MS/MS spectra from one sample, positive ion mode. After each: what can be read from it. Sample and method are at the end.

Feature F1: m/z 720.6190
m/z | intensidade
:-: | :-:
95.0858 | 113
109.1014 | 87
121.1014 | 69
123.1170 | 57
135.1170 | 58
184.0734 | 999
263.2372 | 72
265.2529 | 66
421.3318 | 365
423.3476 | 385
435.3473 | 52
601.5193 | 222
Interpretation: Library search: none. No confident formula. Low-mass fragments fit 135.1170 C10H15+, 123.1170 C9H15+, 121.1014 C9H13+, 109.1014 C8H13+, 95.0858 C7H11+. RT = 63.7 min

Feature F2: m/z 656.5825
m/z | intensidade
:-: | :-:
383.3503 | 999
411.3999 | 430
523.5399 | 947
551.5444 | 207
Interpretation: Ion formula C39H78NO6+; adduct and structure open. This scan alone may not settle the call. RT = 63.7 min

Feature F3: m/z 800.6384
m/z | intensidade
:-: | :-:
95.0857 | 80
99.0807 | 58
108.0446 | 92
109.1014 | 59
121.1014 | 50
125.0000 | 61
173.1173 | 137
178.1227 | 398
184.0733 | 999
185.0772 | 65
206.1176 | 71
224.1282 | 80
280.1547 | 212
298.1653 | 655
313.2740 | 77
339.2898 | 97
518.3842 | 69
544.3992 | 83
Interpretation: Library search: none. No confident formula. Low-mass fragments fit 109.1014 C8H13+, 108.0446 C6H6NO+, 99.0807 C6H11O+, 95.0857 C7H11+. RT = 63.8 min

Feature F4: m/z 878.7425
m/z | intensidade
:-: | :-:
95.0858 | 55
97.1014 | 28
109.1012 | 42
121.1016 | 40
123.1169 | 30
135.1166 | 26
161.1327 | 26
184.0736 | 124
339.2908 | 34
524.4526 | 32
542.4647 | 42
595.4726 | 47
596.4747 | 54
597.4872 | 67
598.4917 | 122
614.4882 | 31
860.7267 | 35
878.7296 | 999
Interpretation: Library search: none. No confident formula. Low-mass fragments fit 161.1327 C12H17+, 135.1166 C10H15+, 123.1169 C9H15+, 121.1016 C9H13+, 109.1012 C8H13+, 97.1014 C7H13+, 95.0858 C7H11+. RT = 63.8 min

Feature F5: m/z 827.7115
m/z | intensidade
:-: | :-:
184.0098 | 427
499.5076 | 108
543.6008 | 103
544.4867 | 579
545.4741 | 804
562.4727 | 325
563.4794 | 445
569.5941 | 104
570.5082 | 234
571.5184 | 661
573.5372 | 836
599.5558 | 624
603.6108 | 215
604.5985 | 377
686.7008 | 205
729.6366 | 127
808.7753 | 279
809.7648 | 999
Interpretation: Ion formula probably C53H95O6+. Some main peaks are unassigned, so the spectrum may be mixed. RT = 63.8 min

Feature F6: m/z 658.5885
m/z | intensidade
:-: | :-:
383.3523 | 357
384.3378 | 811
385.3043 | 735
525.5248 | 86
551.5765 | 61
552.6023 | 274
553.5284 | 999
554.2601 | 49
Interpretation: Ion formula probably C39H78NO6+. What was isolated is the M+2 isotope of that ion. RT = 64.0 min

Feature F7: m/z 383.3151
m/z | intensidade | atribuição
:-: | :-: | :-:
81.0811 | 80 | 
83.0847 | 78 | C6H11+
95.0707 | 174 | 
97.1151 | 67 | 
109.0576 | 170 | 
111.1252 | 54 | 
123.0548 | 127 | 
125.0954 | 70 | C8H13O+
137.0392 | 98 | 
151.1278 | 53 | 
165.1232 | 43 | 
211.1339 | 42 | C12H19O3+
221.1913 | 87 | C15H25O+
239.1997 | 999 | C15H27O2+
Interpretation: Ion formula probably C23H43O4+. RT = 64.0 min

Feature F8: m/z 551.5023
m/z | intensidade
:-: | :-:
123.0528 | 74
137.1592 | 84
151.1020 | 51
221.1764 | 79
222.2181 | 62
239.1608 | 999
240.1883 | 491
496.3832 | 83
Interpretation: Ion formula C35H67O4+; adduct and structure open. This scan alone may not settle the call. RT = 64.0 min

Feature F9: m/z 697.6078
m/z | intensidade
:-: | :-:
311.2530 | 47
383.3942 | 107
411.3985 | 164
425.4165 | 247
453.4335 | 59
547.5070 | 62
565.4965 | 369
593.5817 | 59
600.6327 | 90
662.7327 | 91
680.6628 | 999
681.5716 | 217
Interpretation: Ion formula probably C41H81N2O6+. Another ion of the same compound would help confirm this. Some main peaks are unassigned, so the spectrum may be mixed. RT = 64.0 min

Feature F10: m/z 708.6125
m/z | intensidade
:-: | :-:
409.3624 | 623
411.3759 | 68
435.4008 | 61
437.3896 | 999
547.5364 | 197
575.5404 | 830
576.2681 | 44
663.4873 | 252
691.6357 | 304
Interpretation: Ion formula C43H82NO6+; adduct and structure open. This scan alone may not settle the call. RT = 64.0 min

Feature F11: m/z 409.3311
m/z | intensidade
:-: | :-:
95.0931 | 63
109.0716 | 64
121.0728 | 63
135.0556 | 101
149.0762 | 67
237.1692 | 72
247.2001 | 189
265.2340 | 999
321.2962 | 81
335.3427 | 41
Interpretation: Ion formula C25H45O4+; adduct and structure open. This scan alone may not settle the call. Some main peaks are unassigned, so the spectrum may be mixed. RT = 64.2 min

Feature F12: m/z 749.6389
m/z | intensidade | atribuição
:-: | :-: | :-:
184.0625 | 999 | C11H8N2O+•
185.0186 | 207 | C6H5N2O5+
364.3572 | 135 | C24H46NO+
365.3328 | 125 | 
386.3891 | 48 | 
608.7017 | 59 | 
625.6466 | 73 | 
626.7522 | 51 | 
731.7153 | 135 | 
732.7777 | 71 | 
Interpretation: Ion formula probably C45H85N2O6+. Another ion of the same compound would help confirm this. RT = 64.4 min

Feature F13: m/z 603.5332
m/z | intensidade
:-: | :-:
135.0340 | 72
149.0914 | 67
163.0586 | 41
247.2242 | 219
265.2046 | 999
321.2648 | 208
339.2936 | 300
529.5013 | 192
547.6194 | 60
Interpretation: Ion formula probably C39H71O4+. Some main peaks are unassigned, so the spectrum may be mixed. RT = 64.4 min

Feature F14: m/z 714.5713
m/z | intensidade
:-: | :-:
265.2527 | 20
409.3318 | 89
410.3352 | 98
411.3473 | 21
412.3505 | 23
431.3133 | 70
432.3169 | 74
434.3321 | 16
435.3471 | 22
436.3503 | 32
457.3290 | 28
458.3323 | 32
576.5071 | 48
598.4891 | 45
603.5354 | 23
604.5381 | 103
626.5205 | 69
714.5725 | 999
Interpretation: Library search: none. No confident formula. RT = 64.4 min

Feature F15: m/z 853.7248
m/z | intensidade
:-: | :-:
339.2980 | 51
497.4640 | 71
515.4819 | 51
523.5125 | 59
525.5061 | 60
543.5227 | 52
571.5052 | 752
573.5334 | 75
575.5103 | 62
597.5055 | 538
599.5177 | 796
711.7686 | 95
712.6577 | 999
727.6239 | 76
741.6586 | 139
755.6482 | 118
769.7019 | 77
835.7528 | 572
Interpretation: Ion formula C55H97O6+; adduct and structure open. This scan alone may not settle the call. RT = 64.4 min

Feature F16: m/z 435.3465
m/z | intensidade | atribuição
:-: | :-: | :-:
93.0701 | 234 | C7H9+
95.0857 | 999 | C7H11+
98.9843 | 190 | 
99.0806 | 976 | C6H11O+
107.0857 | 217 | C8H11+
109.1014 | 609 | C8H13+
121.1013 | 298 | C9H13+
123.1170 | 360 | C9H15+
133.1013 | 189 | C10H13+
135.1170 | 195 | C10H15+
137.1326 | 189 | C10H17+
147.1169 | 166 | C11H15+
149.1326 | 159 | C11H17+
161.1325 | 160 | C12H17+
163.1481 | 138 | C12H19+
175.1482 | 134 | C13H19+
263.2370 | 430 | C18H31O+
435.3470 | 989 | C27H47O4+ (precursor)
Interpretation: Likely formula C27H48O5 ([M+H-H2O]+, ion C27H47O4+). RT = 64.6 min

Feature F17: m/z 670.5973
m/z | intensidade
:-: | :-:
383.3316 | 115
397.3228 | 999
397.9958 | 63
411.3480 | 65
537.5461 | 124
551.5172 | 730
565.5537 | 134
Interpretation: Ion formula probably C40H80NO6+. Some main peaks are unassigned, so the spectrum may be mixed. RT = 64.8 min

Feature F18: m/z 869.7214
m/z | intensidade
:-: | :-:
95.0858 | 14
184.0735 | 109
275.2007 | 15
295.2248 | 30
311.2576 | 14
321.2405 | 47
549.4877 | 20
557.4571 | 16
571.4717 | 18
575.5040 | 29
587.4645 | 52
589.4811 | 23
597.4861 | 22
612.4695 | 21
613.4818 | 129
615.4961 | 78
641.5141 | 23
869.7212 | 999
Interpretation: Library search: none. No confident formula. Low-mass fragments fit 95.0858 C7H11+. RT = 64.9 min

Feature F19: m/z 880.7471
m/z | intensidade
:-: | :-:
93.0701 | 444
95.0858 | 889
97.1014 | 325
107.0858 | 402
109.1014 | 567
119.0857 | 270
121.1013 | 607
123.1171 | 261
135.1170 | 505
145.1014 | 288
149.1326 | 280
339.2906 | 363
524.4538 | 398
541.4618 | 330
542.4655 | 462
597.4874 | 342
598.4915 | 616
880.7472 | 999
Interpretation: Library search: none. No confident formula. Low-mass fragments fit 149.1326 C11H17+, 145.1014 C11H13+, 135.1170 C10H15+, 123.1171 C9H15+, 121.1013 C9H13+, 119.0857 C9H11+, 109.1014 C8H13+, 107.0858 C8H11+, 97.1014 C7H13+, 95.0858 C7H11+, 93.0701 C7H9+. RT = 64.9 min

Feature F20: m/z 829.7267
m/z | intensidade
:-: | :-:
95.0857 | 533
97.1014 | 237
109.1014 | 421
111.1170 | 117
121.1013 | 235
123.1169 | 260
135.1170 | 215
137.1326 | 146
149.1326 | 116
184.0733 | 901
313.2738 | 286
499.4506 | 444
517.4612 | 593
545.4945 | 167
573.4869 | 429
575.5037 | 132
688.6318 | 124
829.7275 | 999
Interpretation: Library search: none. No confident formula. Low-mass fragments fit 149.1326 C11H17+, 137.1326 C10H17+, 135.1170 C10H15+, 123.1169 C9H15+, 121.1013 C9H13+, 111.1170 C8H15+, 109.1014 C8H13+, 97.1014 C7H13+, 95.0857 C7H11+. RT = 64.9 min

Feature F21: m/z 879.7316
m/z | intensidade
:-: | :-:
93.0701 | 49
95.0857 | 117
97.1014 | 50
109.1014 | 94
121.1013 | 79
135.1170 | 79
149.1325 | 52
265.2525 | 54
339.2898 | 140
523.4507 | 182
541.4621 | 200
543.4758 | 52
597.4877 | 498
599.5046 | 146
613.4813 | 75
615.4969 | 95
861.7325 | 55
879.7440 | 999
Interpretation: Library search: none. No confident formula. Low-mass fragments fit 149.1325 C11H17+, 135.1170 C10H15+, 121.1013 C9H13+, 109.1014 C8H13+, 97.1014 C7H13+, 95.0857 C7H11+, 93.0701 C7H9+. RT = 64.9 min

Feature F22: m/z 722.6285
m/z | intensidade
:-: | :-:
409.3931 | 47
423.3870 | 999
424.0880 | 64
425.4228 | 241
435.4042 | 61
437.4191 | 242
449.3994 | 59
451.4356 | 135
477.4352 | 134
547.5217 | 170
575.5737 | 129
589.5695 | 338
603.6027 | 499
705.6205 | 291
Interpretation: Ion formula C44H84NO6+; adduct and structure open. This scan alone may not settle the call. RT = 65.0 min

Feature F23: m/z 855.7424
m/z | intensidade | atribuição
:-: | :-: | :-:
499.4891 | 44 | C35H63O+
525.5072 | 84 | 
543.5090 | 60 | 
573.5298 | 299 | 
575.5175 | 42 | 
599.5426 | 999 | C40H71O3+
601.5258 | 232 | 
615.5299 | 44 | 
743.6708 | 68 | C52H87O2+
757.6888 | 64 | C53H89O2+ (loss of C2H10O4)
837.7654 | 413 | 
Interpretation: Ion formula probably C55H99O6+. RT = 65.3 min

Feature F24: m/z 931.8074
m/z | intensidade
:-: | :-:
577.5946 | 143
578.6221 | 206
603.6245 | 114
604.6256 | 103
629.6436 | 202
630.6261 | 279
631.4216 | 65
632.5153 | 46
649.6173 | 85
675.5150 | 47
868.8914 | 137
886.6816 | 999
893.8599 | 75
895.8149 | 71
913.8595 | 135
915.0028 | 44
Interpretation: Ion formula probably C57H107N2O7+. Another ion of the same compound would help confirm this. RT = 65.4 min

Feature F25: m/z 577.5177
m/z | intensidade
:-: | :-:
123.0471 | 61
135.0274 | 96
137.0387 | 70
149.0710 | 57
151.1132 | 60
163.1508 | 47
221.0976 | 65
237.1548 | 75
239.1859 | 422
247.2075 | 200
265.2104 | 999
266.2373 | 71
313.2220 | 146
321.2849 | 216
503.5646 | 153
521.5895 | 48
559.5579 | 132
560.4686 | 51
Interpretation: Ion formula C37H69O4+; adduct and structure open. This scan alone may not settle the call. RT = 65.5 min

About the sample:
Organism: Mus musculus
Mass spectrometer: LTQ Orbitrap Velos Pro
Run details: material: lung; method: lipidomics LC-MS/MS positive mode, LTQ Orbitrap Velos Pro; time: 1 days
Study: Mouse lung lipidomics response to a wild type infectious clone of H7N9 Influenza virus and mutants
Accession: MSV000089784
